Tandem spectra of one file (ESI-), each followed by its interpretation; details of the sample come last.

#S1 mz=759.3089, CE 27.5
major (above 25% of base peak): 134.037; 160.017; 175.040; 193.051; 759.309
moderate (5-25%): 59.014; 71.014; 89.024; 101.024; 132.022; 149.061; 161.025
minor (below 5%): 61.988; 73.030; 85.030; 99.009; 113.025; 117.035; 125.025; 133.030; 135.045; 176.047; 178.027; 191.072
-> Ranked ion formulas (unconfirmed): C35H51O18- (score 0.73, explains 100%). Assuming C35H51O18-: fragment formulas: 193.051 C10H9O4-, 175.040 C10H7O3-, 161.025 C9H5O3-, 149.061 C9H9O2-, 117.035 C8H5O-, 113.025 C5H5O3-, 101.024 C4H5O3-, 99.009 C4H3O3-, 89.024 C3H5O3-, 71.014 C3H3O2-, 59.014 C2H3O2-.

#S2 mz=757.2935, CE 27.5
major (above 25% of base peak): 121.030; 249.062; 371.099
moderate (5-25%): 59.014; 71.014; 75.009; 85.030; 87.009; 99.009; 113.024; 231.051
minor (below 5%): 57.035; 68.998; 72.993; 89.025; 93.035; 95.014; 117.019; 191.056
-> Ion formula probably C35H49O18-. (p = 0.64).
Peaks: 59.014 C2H3O2-; 71.014 C3H3O2-; 75.009 C2H3O3-; 85.030 C4H5O2-; 87.009 C3H3O3-; 95.014 C5H3O2-; 99.009 C4H3O3-; 113.024 C5H5O3-; 121.030 C7H5O2-; 231.051 C9H11O7-; 249.062 C9H13O8-; 371.099 C16H19O10-

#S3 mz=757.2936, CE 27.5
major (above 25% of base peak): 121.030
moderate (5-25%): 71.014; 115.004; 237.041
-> Ranked ion formulas (unconfirmed): C35H49O18- (score 0.55, explains 100%). Top candidate: [M-H]- of C35H50O18. Assuming C35H49O18-: fragment formulas: 237.041 C11H9O6-, 121.030 C7H5O2-, 115.004 C4H3O4-, 71.014 C3H3O2-.

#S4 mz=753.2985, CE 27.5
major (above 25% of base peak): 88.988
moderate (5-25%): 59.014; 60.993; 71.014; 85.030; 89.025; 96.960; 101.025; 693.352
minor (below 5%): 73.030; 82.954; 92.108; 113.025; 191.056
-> Low-mass fragments fit 101.025 C4H5O3-, 89.025 C3H5O3-, 85.030 C4H5O2-, 71.014 C3H3O2-, 59.014 C2H3O2-. Ranked ion formulas (unconfirmed): C38H49N4O8S2- (score 0.29, explains 86%).

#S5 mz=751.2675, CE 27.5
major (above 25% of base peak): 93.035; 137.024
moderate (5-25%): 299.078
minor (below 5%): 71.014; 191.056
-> Ranked ion formulas (unconfirmed): C32H47O20- (score 0.75, explains 100%). Assuming C32H47O20-: fragment formulas: 299.078 C13H15O8-, 137.024 C7H5O3-, 93.035 C6H5O-.

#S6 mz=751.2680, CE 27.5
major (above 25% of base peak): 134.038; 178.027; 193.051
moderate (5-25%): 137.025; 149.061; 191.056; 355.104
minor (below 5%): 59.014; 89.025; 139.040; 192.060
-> Ranked ion formulas (unconfirmed): C32H47O20- (score 0.56, explains 96%). Top candidate: [M-H]- of C32H48O20. Assuming C32H47O20-: fragment formulas: 355.104 C16H19O9-, 193.051 C10H9O4-, 191.056 C7H11O6-, 149.061 C9H9O2-, 137.025 C7H5O3-.

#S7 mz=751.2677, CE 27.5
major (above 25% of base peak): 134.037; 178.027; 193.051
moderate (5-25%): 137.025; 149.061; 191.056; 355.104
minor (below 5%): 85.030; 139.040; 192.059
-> Ranked ion formulas (unconfirmed): C32H47O20- (score 0.65, explains 96%). Top candidate: [M-H]- of C32H48O20. Assuming C32H47O20-: fragments: 355.104 C16H19O9-, 193.051 C10H9O4-, 191.056 C7H11O6-, 149.061 C9H9O2-, 137.025 C7H5O3-.

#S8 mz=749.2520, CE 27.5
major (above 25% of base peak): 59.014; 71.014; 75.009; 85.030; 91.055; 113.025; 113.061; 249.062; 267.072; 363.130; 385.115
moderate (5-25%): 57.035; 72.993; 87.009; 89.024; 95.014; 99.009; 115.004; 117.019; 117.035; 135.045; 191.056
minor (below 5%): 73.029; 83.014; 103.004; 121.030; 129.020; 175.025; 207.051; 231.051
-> Ranked ion formulas (unconfirmed): C32H45O20- (score 0.67, explains 100%). Assuming C32H45O20-: fragment formulas: 385.115 C17H21O10-, 363.130 C15H23O10-, 267.072 C9H15O9-, 249.062 C9H13O8-, 231.051 C9H11O7-, 207.051 C7H11O7-, 191.056 C7H11O6-, 175.025 C6H7O6-, 135.045 C8H7O2-, 129.020 C5H5O4-, 117.035 C8H5O-, 117.019 C4H5O4-, 115.004 C4H3O4-, 113.061 C6H9O2-, 113.025 C5H5O3-, 103.004 C3H3O4-, 99.009 C4H3O3-, 95.014 C5H3O2-, 91.055 C7H7-, 89.024 C3H5O3-, 87.009 C3H3O3-, 85.030 C4H5O2-, 75.009 C2H3O3-, 72.993 C2HO3-, 71.014 C3H3O2-, 59.014 C2H3O2-, 57.035 C3H5O-.

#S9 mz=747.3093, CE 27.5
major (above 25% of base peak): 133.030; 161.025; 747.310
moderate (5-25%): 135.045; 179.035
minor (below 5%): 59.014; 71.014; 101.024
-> Ranked ion formulas (unconfirmed): C34H51O18- (score 0.58, explains 100%). Assuming C34H51O18-: assigned ions: 179.035 C9H7O4-, 161.025 C9H5O3-, 135.045 C8H7O2-, 133.030 C8H5O2-, 71.014 C3H3O2-.

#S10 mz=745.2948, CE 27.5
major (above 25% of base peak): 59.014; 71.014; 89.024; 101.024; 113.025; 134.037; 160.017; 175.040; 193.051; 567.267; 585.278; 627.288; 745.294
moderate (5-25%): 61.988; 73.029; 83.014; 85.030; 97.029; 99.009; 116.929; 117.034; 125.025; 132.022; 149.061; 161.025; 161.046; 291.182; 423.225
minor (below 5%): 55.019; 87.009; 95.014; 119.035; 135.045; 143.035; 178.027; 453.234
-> Low-mass fragments fit 161.046 C6H9O5-, 125.025 C6H5O3-, 117.034 C8H5O-, 113.025 C5H5O3-, 101.024 C4H5O3-, 99.009 C4H3O3-, 97.029 C5H5O2-, 89.024 C3H5O3-, 85.030 C4H5O2-, 83.014 C4H3O2-, 73.029 C3H5O2-, 71.014 C3H3O2-, 59.014 C2H3O2-. Commonly read as 113.025 (hexuronic acid or hexose fragment), 89.024 (lactate), though other structures fit.

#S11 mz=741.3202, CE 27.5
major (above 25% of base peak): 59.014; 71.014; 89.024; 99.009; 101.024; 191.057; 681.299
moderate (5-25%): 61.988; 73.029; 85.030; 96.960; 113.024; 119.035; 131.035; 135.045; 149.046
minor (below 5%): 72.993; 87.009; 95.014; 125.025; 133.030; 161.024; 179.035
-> Neutral losses: C2H4O2 to 681.299. Low-mass fragments fit 149.046 C5H9O5-, 131.035 C5H7O4-, 119.035 C4H7O4-, 113.024 C5H5O3-, 101.024 C4H5O3-, 99.009 C4H3O3-, 89.024 C3H5O3-, 85.030 C4H5O2-, 73.029 C3H5O2-, 71.014 C3H3O2-, 59.014 C2H3O2-. Commonly read as 89.024 (lactate), though other structures fit. Ranked ion formulas (unconfirmed): C32H53O19- (score 0.45, explains 94%).

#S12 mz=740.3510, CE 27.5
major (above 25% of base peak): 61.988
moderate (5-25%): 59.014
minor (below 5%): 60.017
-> Low-mass fragments fit 59.014 C2H3O2-. Ranked ion formulas (unconfirmed): C36H54NO15- (score 0.22, explains 83%).

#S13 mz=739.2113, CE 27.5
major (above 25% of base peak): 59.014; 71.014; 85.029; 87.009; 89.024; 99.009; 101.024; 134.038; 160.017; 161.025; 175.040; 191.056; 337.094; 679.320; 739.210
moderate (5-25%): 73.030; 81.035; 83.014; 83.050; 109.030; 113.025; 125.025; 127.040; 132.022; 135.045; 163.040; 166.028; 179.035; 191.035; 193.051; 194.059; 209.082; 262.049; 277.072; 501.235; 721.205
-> Low-mass fragments fit 127.040 C6H7O3-, 125.025 C6H5O3-, 113.025 C5H5O3-, 109.030 C6H5O2-, 101.024 C4H5O3-, 99.009 C4H3O3-, 89.024 C3H5O3-, 87.009 C3H3O3-, 85.029 C4H5O2-, 83.050 C5H7O-, 83.014 C4H3O2-, 81.035 C5H5O-, 73.030 C3H5O2-, 71.014 C3H3O2-, 59.014 C2H3O2-. Commonly read as 89.024 (lactate), though other structures fit.

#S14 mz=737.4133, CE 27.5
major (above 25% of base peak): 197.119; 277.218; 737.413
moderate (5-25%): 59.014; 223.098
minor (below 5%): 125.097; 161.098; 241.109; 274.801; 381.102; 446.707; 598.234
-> Low-mass fragments fit 59.014 C2H3O2-. Ranked ion formulas (unconfirmed): C39H61O13- (score 0.27, explains 81%).

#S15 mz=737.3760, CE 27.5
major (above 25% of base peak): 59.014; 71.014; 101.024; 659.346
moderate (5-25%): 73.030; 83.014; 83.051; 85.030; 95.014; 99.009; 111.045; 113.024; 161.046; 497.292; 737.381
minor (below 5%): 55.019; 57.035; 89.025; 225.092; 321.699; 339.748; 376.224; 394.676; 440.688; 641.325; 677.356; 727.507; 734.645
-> C38H57O14-; most likely C38H58O14 as [M-H]-. No structure assigned. Class: Steroids and steroid derivatives. (p = 0.73).
Peaks: 59.014 C2H3O2-; 71.014 C3H3O2-; 73.030 C3H5O2-; 83.014 C4H3O2-; 83.051 C5H7O-; 85.030 C4H5O2-; 95.014 C5H3O2-; 99.009 C4H3O3-; 101.024 C4H5O3-; 111.045 C6H7O2-; 113.024 C5H5O3-; 161.046 C6H9O5-; 497.292 C30H41O6-; 659.346 C36H51O11-; 737.381 C38H57O14- precursor
Ranked candidates for C38H58O14 [M-H]-: 0.22 Urechitoxin, COC1CC(OC2CCC3(C)C(CCC4C3CCC3(C)C(C5=CC(=O)OC5)C(OC(C)=O)CC43O)C2)OC(C)C1OC1OC(CO)C(O)C(O)C1O; 0.78 something else

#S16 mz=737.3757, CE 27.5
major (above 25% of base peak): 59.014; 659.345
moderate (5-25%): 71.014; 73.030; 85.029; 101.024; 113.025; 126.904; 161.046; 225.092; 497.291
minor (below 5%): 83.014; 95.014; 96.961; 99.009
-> C38H57O14-; most likely C38H58O14 as [M-H]-. No structure assigned. Class: Steroids and steroid derivatives. (p = 0.73).
Peaks: 59.014 C2H3O2-; 71.014 C3H3O2-; 73.030 C3H5O2-; 85.029 C4H5O2-; 99.009 C4H3O3-; 101.024 C4H5O3-; 113.025 C5H5O3-; 161.046 C6H9O5-; 225.092 C15H13O2-; 497.291 C30H41O6-; 659.345 C36H51O11-
Ranked candidates for C38H58O14 [M-H]-: 0.22 Urechitoxin, COC1CC(OC2CCC3(C)C(CCC4C3CCC3(C)C(C5=CC(=O)OC5)C(OC(C)=O)CC43O)C2)OC(C)C1OC1OC(CO)C(O)C(O)C1O; 0.78 something else

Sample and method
Species named by the depositors: Crataegus pinnatifida
Acquired on: Q Exactive
Dataset: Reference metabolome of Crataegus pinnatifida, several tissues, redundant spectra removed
